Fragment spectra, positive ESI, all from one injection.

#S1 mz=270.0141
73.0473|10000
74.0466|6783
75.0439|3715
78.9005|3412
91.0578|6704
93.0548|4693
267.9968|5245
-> Reads as siloxane background ion. This scan alone may not settle the call. Estimated probability 0.93. RT 15.7 min.

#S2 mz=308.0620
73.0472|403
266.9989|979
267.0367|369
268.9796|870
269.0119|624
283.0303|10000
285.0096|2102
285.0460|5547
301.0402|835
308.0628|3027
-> Reads as metal adduct ion. Estimated probability 0.62. RT 15.8 min.

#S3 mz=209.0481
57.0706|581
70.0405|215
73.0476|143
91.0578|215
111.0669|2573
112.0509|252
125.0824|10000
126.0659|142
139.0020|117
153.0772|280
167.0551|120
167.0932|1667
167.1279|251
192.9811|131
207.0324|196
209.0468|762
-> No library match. No formula scored well. Fragments with one fitting formula: 111.0669 C4H7N4+. RT 15.8 min.

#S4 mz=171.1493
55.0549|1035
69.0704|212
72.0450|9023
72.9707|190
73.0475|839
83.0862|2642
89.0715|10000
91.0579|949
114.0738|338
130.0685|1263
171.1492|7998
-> Ion C9H19N2O+, likely [M+H]+ of C9H18N2O; structure open. Estimated probability 0.89. RT 15.8 min.
Peak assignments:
  55.0549: C4H7+
  72.0450: C3H6NO+
  83.0862: C6H11+
  89.0715: C3H9N2O+
  171.1492: C9H19N2O+ precursor
Structure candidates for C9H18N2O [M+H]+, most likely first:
  3-Cyclohexyl-1,1-dimethylurea, CN(C)C(=O)NC1CCCCC1, p=0.14
  not listed, p=0.86

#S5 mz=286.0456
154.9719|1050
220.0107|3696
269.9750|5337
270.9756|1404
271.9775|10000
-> Reads as inorganic or metal-containing ion. Estimated probability 0.80. RT 15.8 min.

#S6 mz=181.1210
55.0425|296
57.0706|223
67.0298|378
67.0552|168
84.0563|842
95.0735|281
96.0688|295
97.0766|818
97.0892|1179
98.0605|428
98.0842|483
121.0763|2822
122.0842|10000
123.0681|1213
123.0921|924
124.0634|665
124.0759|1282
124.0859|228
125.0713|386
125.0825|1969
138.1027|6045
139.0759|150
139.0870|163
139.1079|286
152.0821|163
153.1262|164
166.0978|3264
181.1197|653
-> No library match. No formula scored well. Fragments with one fitting formula: 166.0978 C8H12N3O+, 138.1027 C7H12N3+, 125.0825 C5H9N4+, 124.0759 C7H10NO+, 123.0921 C7H11N2+, 121.0763 C7H9N2+, 84.0563 C3H6N3+. RT 15.8 min.

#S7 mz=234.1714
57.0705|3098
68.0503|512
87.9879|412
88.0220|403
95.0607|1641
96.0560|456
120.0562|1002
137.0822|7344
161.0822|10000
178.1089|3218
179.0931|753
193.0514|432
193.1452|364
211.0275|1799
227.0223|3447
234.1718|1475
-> Ion C12H20N5+, likely [M+H]+ of C12H19N5; structure open. Estimated probability 0.75. RT 15.8 min.
Peak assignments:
  57.0705: C4H9+
  68.0503: C4H6N+
  95.0607: C5H7N2+
  96.0560: C4H6N3+
  120.0562: C6H6N3+
  137.0822: C6H9N4+
  161.0822: C8H9N4+
  178.1089: C8H12N5+
  234.1718: C12H20N5+ precursor

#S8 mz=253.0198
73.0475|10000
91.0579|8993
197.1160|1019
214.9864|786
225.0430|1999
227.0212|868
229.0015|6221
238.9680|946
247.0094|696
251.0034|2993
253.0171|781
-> Likely iron adduct ion: FeC7H17O4S+. Estimated probability 0.92. RT 15.8 min.

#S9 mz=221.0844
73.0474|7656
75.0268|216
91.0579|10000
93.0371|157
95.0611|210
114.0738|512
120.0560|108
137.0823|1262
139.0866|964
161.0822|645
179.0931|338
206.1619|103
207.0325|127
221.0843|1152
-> Reads as metal adduct ion. Estimated probability 0.97. RT 15.8 min.

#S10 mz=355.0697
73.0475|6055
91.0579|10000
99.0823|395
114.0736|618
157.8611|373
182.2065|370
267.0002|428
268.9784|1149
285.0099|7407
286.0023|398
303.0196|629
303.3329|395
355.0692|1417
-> Reads as siloxane background ion. Estimated probability 0.95. RT 15.8 min.

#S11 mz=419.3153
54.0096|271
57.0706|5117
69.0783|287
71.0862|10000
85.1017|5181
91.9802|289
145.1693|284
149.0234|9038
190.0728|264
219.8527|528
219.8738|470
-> Ion C26H43O4+, likely [M+H]+ of C26H42O4; structure open. Likely class: Benzene and substituted derivatives. Estimated probability 0.97. RT 15.8 min.
Peak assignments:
  57.0706: C4H9+
  71.0862: C5H11+
  85.1017: C6H13+
  149.0234: C8H5O3+
Structure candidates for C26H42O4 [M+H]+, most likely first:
  Diisononyl phthalate, CC(C)CCCCCCOC(=O)c1ccccc1C(=O)OCCCCCCC(C)C, p=0.30
  Bis(3,5,5-trimethylhexyl) phthalate, CC(CCOC(=O)c1ccccc1C(=O)OCCC(C)CC(C)(C)C)CC(C)(C)C, p=0.05
  bis(2,4-dimethylheptyl) benzene-1,2-dicarboxylate, CCCC(C)CC(C)COC(=O)c1ccccc1C(=O)OCC(C)CC(C)CCC, p=0.03
  not listed, p=0.62

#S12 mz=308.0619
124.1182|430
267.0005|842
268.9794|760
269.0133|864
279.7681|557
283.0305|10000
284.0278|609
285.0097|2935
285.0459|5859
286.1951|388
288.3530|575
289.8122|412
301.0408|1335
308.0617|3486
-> Reads as metal adduct ion. Estimated probability 0.62. RT 15.9 min.

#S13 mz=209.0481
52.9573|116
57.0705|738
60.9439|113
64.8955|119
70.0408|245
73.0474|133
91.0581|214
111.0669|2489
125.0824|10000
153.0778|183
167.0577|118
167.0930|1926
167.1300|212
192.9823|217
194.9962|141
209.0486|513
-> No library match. No formula scored well. Fragments with one fitting formula: 111.0669 C4H7N4+, 57.0705 C4H9+. RT 15.9 min.

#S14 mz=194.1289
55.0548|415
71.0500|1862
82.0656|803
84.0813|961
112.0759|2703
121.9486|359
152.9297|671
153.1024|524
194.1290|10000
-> Ion C10H16N3O+, likely [M+H]+ of C10H15N3O; structure open. Estimated probability 0.71. RT 15.9 min.
Peak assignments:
  55.0548: C4H7+
  71.0500: C4H7O+
  82.0656: C5H8N+
  84.0813: C5H10N+
  112.0759: C6H10NO+
  153.1024: C8H13N2O+
  194.1290: C10H16N3O+ precursor

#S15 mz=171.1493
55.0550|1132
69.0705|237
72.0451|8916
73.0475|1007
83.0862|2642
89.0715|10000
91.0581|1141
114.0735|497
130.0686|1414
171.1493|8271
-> Ion C9H19N2O+, likely [M+H]+ of C9H18N2O; structure open. Estimated probability 0.89. RT 15.9 min.
Peak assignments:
  55.0550: C4H7+
  72.0451: C3H6NO+
  83.0862: C6H11+
  89.0715: C3H9N2O+
  171.1493: C9H19N2O+ precursor
Structure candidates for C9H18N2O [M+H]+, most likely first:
  3-Cyclohexyl-1,1-dimethylurea, CN(C)C(=O)NC1CCCCC1, p=0.14
  not listed, p=0.86

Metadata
Source given for the study: environmental samples
Mass spectrometer: Q Exactive HF
Study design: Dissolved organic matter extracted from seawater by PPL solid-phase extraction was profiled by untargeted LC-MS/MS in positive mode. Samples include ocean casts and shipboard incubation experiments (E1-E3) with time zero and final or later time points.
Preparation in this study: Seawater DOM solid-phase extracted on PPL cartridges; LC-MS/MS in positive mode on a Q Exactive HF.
Material: seawater dissolved organic matter
Extract: PPL solid-phase extraction
Method: LC-MS/MS positive mode, Q Exactive HF
Setting: ocean cast 12
Dataset: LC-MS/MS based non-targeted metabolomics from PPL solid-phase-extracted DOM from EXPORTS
Tags: DOM, LC-MS/MS
MassIVE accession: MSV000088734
